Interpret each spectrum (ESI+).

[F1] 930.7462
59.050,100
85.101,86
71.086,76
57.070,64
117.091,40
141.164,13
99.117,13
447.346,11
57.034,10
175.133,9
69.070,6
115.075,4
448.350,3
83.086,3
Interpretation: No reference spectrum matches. Formula: undetermined. Small ions: 141.164 C10H21+, 117.091 C6H13O2+, 99.117 C7H15+, 85.101 C6H13+, 71.086 C5H11+, 69.070 C5H9+, 59.050 C3H7O+, 57.070 C4H9+, 57.034 C3H5O+. RT = 6.8 min

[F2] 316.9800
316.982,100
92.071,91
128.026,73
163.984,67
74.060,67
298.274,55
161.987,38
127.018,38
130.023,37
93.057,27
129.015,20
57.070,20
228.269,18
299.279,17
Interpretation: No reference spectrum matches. Formula: undetermined. Small ions: 92.071 C3H10NO2+, 74.060 C3H8NO+, 57.070 C4H9+. RT = 4.4 min

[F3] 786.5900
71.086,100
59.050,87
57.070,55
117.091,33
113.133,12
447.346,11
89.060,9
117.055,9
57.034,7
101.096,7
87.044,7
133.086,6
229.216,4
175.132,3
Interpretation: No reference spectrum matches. Formula: undetermined. Small ions: 133.086 C6H13O3+, 117.091 C6H13O2+, 117.055 C5H9O3+, 113.133 C8H17+, 101.096 C6H13O+, 89.060 C4H9O2+, 87.044 C4H7O2+, 71.086 C5H11+, 59.050 C3H7O+, 57.070 C4H9+, 57.034 C3H5O+. RT = 5.9 min

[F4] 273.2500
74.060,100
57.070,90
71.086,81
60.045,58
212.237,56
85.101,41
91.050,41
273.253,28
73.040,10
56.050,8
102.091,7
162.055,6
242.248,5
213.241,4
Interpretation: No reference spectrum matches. Formula: undetermined. Small ions: 73.040 C2H5N2O+, 71.086 C5H11+, 60.045 C2H6NO+, 57.070 C4H9+, 56.050 C3H6N+. RT = 5.0 min

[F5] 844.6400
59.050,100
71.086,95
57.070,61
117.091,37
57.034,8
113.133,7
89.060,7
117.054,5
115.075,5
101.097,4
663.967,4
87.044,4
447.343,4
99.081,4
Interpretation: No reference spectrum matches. Formula: undetermined. Small ions: 113.133 C8H17+, 89.060 C4H9O2+, 71.086 C5H11+, 59.050 C3H7O+, 57.070 C4H9+, 57.034 C3H5O+. RT = 6.0 min

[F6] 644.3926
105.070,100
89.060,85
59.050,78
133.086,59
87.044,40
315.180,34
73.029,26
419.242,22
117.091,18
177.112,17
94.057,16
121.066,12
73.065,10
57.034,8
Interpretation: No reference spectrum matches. Formula: undetermined. Small ions: 133.086 C6H13O3+, 121.066 C8H9O+, 117.091 C6H13O2+, 105.070 C8H9+, 89.060 C4H9O2+, 87.044 C4H7O2+, 73.065 C4H9O+, 73.029 C3H5O2+, 59.050 C3H7O+, 57.034 C3H5O+. Possible markers: 133.086 (polyethylene glycol unit), 89.060 (polyethylene glycol unit). RT = 5.1 min

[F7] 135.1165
135.117,100 precursor
71.029,76
93.070,60 C7H9+ (loss of C3H6)
107.085,58 C8H11+ (loss of C2H4)
79.054,34 C6H7+ (loss of C4H8)
67.055,26 C5H7+ (loss of C5H8)
80.035,20
91.054,18 C7H7+ (loss of C3H8)
91.000,15
100.006,11
83.038,11
81.070,9 C6H9+ (loss of C4H6)
107.049,8
109.076,5
Interpretation: Ion formula C10H15+; adduct and structure open. RT = 4.3 min

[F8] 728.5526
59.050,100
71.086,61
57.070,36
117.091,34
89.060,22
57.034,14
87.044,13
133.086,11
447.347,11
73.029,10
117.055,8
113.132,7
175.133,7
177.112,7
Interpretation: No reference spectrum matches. Formula candidates: C37H78NO12+ 0.18. Small ions: 133.086 C6H13O3+, 117.091 C6H13O2+, 117.055 C5H9O3+, 113.132 C8H17+, 89.060 C4H9O2+, 87.044 C4H7O2+, 73.029 C3H5O2+, 71.086 C5H11+, 59.050 C3H7O+, 57.070 C4H9+, 57.034 C3H5O+. Possible markers: 89.060 (polyethylene glycol unit). RT = 5.8 min

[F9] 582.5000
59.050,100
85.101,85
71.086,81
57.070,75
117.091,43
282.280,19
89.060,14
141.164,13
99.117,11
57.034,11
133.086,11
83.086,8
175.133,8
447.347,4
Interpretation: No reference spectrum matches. Formula: undetermined. Small ions: 141.164 C10H21+, 133.086 C6H13O3+, 117.091 C6H13O2+, 99.117 C7H15+, 89.060 C4H9O2+, 85.101 C6H13+, 83.086 C6H11+, 71.086 C5H11+, 59.050 C3H7O+, 57.070 C4H9+, 57.034 C3H5O+. RT = 5.9 min

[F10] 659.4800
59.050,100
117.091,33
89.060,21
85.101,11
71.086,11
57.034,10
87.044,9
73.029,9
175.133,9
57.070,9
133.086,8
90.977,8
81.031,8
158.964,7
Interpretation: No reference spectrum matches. Formula: undetermined. Small ions: 133.086 C6H13O3+, 117.091 C6H13O2+, 89.060 C4H9O2+, 87.044 C4H7O2+, 85.101 C6H13+, 73.029 C3H5O2+, 71.086 C5H11+, 59.050 C3H7O+, 57.070 C4H9+, 57.034 C3H5O+. Possible markers: 89.060 (polyethylene glycol unit). RT = 7.9 min

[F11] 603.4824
59.050,100 C3H7O+
89.060,41
83.086,24 C6H11+
87.044,23 C4H7O2+
99.080,20 C6H11O+
133.086,18
115.112,12 C7H15O+
73.029,10 C3H5O2+
102.068,9
117.092,7 C6H13O2+
93.070,6 C7H9+
97.101,6 C7H13+
57.034,6 C3H5O+
166.072,6
Interpretation: Tentative composition C34H67O8+. RT = 5.5 min

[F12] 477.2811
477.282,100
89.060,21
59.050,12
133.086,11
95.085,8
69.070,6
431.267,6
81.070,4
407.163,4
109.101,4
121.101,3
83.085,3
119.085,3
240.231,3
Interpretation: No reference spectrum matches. Formula candidates: C22H41N2O9+ 0.10. Small ions: 121.101 C9H13+, 119.085 C9H11+, 109.101 C8H13+, 95.085 C7H11+, 89.060 C4H9O2+, 83.085 C6H11+, 81.070 C6H9+, 69.070 C5H9+, 59.050 C3H7O+. Possible markers: 89.060 (polyethylene glycol unit). RT = 4.4 min

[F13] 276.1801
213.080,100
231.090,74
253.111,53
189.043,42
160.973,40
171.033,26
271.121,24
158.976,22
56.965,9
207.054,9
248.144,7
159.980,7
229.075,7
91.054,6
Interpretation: Tentative composition C13H26NO5+. The call may need more than this one scan. Much of the strong signal is not assigned to this ion. RT = 4.1 min

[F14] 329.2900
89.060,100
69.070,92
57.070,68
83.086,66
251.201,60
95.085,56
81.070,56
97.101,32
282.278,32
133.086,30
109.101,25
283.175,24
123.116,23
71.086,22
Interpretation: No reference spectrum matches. Formula: undetermined. Small ions: 123.116 C9H15+, 109.101 C8H13+, 97.101 C7H13+, 95.085 C7H11+, 89.060 C4H9O2+, 83.086 C6H11+, 81.070 C6H9+, 71.086 C5H11+, 69.070 C5H9+, 57.070 C4H9+. Possible markers: 89.060 (polyethylene glycol unit). RT = 4.9 min

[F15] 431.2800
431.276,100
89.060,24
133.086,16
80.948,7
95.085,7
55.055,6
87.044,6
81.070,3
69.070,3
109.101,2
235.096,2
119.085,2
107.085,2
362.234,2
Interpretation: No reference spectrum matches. Formula: undetermined. Small ions: 119.085 C9H11+, 109.101 C8H13+, 107.085 C8H11+, 95.085 C7H11+, 89.060 C4H9O2+, 87.044 C4H7O2+, 81.070 C6H9+, 69.070 C5H9+, 55.055 C4H7+. Possible markers: 89.060 (polyethylene glycol unit). RT = 5.3 min

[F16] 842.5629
89.060,100
87.044,55 C4H7O2+
133.086,47
91.054,45 C7H7+
59.050,38 C3H7O+
57.070,32 C4H9+
219.174,11 C15H23O+
105.070,9 C8H9+
119.085,8 C9H11+
683.358,8
670.853,8
832.997,8
131.070,7 C6H11O3+
Interpretation: Likely formula C45H76O13 ([M+NH4]+, ion C45H80NO13+). RT = 5.3 min

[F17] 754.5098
89.060,100
133.086,55
87.044,55 C4H7O2+
91.054,45 C7H7+
57.070,39 C4H9+
105.070,25 C8H9+
59.050,22 C3H7O+
219.175,19 C15H23O+
107.049,15 C7H7O+
177.113,13
237.127,11 C17H17O+
117.070,11 C9H9+
133.065,9 C9H9O+
131.071,9 C6H11O3+
Interpretation: Likely formula C41H68O11 ([M+NH4]+, ion C41H72NO11+). RT = 5.3 min

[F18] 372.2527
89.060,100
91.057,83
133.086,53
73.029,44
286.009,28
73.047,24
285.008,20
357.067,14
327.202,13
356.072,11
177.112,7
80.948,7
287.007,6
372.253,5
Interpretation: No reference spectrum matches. Formula: undetermined. Small ions: 133.086 C6H13O3+, 89.060 C4H9O2+, 73.029 C3H5O2+. Possible markers: 133.086 (polyethylene glycol unit), 89.060 (polyethylene glycol unit). RT = 5.6 min

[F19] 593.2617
593.262,100 precursor
308.125,97 C17H19NNaO3+
309.128,5
89.060,4
133.086,4
59.050,4
326.139,3
Interpretation: Tentative composition C34H38N2NaO6+. RT = 4.5 min

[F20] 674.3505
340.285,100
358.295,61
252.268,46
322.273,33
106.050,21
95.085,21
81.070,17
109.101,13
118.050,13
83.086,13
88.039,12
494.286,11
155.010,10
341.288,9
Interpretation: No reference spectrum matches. Formula candidates: C29H57NO14P+ 0.24. Mass differences fit C6H12O6 to 494.286. Small ions: 118.050 C4H8NO3+, 109.101 C8H13+, 106.050 C3H8NO3+, 95.085 C7H11+, 88.039 C3H6NO2+, 83.086 C6H11+, 81.070 C6H9+. RT = 3.8 min

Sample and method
Source given for the study: environmental samples
Instrument: Q Exactive
Preparation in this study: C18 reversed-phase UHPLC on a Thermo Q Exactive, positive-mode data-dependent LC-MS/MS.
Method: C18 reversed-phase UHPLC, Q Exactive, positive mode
Data set: EMP 500 Metabolomics
